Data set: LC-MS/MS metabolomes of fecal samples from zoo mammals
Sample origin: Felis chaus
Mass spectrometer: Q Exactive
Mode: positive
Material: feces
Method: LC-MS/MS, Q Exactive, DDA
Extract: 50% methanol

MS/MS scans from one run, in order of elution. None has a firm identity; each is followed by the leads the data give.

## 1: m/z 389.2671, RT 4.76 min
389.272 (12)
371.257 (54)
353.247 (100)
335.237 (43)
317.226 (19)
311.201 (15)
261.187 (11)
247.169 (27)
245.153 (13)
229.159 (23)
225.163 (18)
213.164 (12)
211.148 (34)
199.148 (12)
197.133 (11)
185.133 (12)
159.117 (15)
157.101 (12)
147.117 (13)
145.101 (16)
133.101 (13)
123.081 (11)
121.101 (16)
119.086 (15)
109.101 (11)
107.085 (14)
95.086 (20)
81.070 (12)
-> Losses from the precursor: H2O to 371.257, 2 H2O to 353.247, 3 H2O to 335.237. [M+H-2H2O]+ of C24H40O6; probably CC(CCC(=O)O)C1CCC2C3C(O)C(O)C4CC(O)CCC4(C)C3CC(O)C12C or a near isomer. Class: Steroids and steroid derivatives.
Candidates, with the chance of each: 11% 3beta,7alpha,12alpha-Trihydroxychol-5-en-24-oic Acid, CC(CCC(=O)O)C1CCC2C3C(O)C=C4CC(O)CCC4(C)C3CC(O)C12C as [M+H-H2O]+; 5% CC(CCC(=O)O)C1CCC2C3C(O)C(O)C4CC(O)CCC4(C)C3CC(O)C12C as [M+H-2H2O]+; 4% CC(CCC(=O)O)C1CCC2C3C(=O)C(O)C4CC(O)CCC4(C)C3CCC12C as [M+H-H2O]+; 80% other

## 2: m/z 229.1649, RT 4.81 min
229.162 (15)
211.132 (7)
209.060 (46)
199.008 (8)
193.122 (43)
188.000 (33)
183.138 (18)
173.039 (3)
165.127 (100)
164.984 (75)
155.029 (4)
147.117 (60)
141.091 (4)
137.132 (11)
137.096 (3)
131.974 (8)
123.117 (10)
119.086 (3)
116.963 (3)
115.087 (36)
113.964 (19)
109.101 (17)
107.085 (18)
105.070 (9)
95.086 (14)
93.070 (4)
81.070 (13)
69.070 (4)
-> Ion formula C10H21N4O2+; adduct and structure open. A better scan would help confirm this.

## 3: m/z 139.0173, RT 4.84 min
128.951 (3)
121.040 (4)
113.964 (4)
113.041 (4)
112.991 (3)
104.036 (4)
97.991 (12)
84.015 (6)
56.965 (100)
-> Reads as calcium adduct ion (CaC4H7N2O+).

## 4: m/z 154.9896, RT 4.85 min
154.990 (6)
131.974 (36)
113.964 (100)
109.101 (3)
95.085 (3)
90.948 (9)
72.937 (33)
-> Reads as inorganic or metal-containing ion.

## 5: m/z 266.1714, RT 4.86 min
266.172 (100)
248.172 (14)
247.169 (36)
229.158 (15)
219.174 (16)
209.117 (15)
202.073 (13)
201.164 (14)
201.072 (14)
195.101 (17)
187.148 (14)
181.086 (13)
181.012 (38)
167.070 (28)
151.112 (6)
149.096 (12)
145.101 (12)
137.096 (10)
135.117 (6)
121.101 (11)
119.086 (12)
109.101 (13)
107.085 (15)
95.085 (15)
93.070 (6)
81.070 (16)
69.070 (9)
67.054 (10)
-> By mass alone: 109.101 C8H13+, 95.085 C7H11+, 81.070 C6H9+, 69.070 C5H9+, 67.054 C5H7+.

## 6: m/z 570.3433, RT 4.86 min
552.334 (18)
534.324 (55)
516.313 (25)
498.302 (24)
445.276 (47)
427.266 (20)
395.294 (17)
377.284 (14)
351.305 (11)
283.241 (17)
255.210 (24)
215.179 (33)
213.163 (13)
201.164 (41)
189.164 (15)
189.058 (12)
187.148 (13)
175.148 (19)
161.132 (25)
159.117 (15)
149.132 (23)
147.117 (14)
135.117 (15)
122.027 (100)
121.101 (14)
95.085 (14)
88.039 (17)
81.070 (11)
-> Losses from the precursor: H2O to 552.334, 2 H2O to 534.324, 3 H2O to 516.313. C30H52NO7S+; most likely C30H51NO7S as [M+H]+. No structure assigned. Class: Steroids and steroid derivatives. A better scan would help confirm this.

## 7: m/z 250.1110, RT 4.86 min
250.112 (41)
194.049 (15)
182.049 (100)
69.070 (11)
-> Losses from the precursor: C4H8 to 194.049, C5H8 to 182.049. [M+H]+ of C11H15N5S; best candidate, uncertain: N-(3-methylbut-2-enyl)-2-methylsulfanyl-7H-purin-6-amine, CSc1nc(NCC=C(C)C)c2[nH]cnc2n1.
Candidates for C11H15N5S [M+H]+, with the chance of each: 62% N-(3-methylbut-2-enyl)-2-methylsulfanyl-7H-purin-6-amine, CSc1nc(NCC=C(C)C)c2[nH]cnc2n1; 38% other

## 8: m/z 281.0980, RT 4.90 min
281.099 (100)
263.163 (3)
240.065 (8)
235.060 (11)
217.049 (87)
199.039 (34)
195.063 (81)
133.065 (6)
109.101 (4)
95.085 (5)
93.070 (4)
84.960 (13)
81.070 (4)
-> Tentative composition C12H18NaO6+.

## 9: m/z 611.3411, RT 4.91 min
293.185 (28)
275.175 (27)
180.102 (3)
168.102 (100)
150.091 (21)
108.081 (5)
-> Assigned ions: 293.185 C16H25N2O3+, 275.175 C16H23N2O2+, 168.102 C9H14NO2+. Tentative composition C33H47N4O7+. Class: Tetrapyrroles and derivatives.

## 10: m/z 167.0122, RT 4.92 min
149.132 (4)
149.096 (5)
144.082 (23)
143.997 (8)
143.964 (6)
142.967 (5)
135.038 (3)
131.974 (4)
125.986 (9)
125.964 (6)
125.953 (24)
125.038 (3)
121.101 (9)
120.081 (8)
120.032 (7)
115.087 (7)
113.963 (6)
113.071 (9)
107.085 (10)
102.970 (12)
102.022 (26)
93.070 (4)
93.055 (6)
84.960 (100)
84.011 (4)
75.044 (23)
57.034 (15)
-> Reads as calcium adduct ion (CaC5H7N2O2+).

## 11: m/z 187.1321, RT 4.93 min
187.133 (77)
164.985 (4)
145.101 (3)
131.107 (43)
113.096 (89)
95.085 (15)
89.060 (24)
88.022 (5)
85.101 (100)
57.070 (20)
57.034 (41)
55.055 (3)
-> [M+H-H2O]+ of C10H20O4; best candidate, uncertain: [(2R)-2,3-dihydroxypropyl] heptanoate, CCCCCCC(=O)OCC(O)CO.
Candidates for C10H20O4 [M+H-H2O]+, with the chance of each: 51% [(2R)-2,3-dihydroxypropyl] heptanoate, CCCCCCC(=O)OCC(O)CO; 5% 1,3-dihydroxypropan-2-yl heptanoate, CCCCCCC(=O)OC(CO)CO; 44% other

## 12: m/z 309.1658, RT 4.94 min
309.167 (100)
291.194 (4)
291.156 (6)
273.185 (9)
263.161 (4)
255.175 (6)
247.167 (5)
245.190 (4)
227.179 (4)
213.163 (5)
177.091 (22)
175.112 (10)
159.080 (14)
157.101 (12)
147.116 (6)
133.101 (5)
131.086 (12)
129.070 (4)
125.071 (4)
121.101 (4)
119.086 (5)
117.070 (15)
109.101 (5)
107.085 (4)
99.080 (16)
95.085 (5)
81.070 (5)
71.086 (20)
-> Losses from the precursor: H2O to 291.156, CH2O2 to 263.161. C15H26NaO5+; most likely C15H26O5 as [M+Na]+. No structure assigned. Another ion of the same compound would help confirm this.

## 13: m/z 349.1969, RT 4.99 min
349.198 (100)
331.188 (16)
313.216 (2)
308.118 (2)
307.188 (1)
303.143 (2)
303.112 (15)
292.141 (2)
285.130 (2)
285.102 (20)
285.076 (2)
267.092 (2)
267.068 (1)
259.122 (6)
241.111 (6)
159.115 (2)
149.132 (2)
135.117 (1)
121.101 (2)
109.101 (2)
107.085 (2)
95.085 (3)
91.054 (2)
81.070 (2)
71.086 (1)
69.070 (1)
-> Losses from the precursor: H2O to 331.188. Fragment formulas: 331.188 C18H28NaO4+, 109.101 C8H13+, 95.085 C7H11+, 81.070 C6H9+. Tentative composition C18H30NaO5+.

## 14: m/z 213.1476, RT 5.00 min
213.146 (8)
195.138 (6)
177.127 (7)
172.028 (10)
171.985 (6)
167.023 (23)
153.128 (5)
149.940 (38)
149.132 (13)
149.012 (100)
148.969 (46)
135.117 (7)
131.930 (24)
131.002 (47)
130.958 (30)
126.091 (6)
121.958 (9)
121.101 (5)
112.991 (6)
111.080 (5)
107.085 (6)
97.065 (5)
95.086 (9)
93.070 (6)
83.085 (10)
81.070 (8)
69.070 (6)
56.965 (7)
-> Losses from the precursor: CH2O2 + H2O to 149.132. Ion formula C12H21O3+; adduct and structure open. A better scan would help confirm this. Some main peaks are unassigned, so the spectrum may be mixed.

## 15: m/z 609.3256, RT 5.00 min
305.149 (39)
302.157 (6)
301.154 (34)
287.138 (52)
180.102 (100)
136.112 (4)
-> Tentative composition C33H45N4O7+. Class: Tetrapyrroles and derivatives.

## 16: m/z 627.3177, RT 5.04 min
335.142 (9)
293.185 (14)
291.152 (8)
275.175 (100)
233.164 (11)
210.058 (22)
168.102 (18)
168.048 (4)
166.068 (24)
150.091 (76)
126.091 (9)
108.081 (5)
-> Fragment formulas: 275.175 C16H23N2O2+, 166.068 C9H12NS+, 150.091 C9H12NO+. Tentative composition C33H47N4O6S+.

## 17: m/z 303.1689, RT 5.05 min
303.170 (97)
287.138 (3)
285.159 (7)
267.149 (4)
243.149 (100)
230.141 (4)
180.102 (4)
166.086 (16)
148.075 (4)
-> Losses from the precursor: C2H4O2 to 243.149. [M+H]+ of C17H22N2O3; a weak lead is CCC1=C(C)C(=O)NC1=Cc1[nH]c(C)c(CCC(=O)O)c1C or something close to it. Class: Tetrapyrroles and derivatives.
Candidates for C17H22N2O3 [M+H]+, with the chance of each: 29% CCC1=C(C)C(=O)NC1=Cc1[nH]c(C)c(CCC(=O)O)c1C; 5% CCC1=C(CC)C(=Cc2[nH]cc(CCC(=O)O)c2C)NC1=O; 4% CCC1=C(C)C(=O)NC1=Cc1cc(C)c(CCCC(=O)O)[nH]1; 62% other

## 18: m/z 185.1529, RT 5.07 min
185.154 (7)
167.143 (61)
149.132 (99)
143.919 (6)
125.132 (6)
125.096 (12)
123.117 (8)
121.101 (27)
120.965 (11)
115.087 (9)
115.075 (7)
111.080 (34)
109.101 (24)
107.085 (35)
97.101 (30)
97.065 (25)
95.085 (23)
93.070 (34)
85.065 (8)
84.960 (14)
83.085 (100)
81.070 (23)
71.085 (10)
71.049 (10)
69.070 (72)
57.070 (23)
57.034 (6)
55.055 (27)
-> Losses from the precursor: H2O to 167.143, 2 H2O to 149.132. [M+H]+ of C11H20O2; probably delta-Undecalactone, CCCCCCC1CCCC(=O)O1 or a near isomer.
Candidates, with the chance of each: 31% delta-Undecalactone, CCCCCCC1CCCC(=O)O1 as [M+H]+; 6% 11-hydroxyundecanoic acid, O=C(O)CCCCCCCCCCO as [M+H-H2O]+; 4% CCCCCCC1(C)CCC(=O)O1 as [M+H]+; 59% other

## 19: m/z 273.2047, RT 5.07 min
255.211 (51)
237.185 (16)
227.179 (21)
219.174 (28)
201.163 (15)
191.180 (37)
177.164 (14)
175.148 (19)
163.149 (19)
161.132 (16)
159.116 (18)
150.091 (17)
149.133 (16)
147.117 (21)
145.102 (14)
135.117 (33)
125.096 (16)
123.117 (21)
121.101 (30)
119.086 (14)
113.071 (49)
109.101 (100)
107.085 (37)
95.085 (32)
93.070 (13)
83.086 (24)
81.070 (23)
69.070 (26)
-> Losses from the precursor: 2 H2O to 237.185, 3 H2O to 219.174. Tentative composition C15H29O4+.
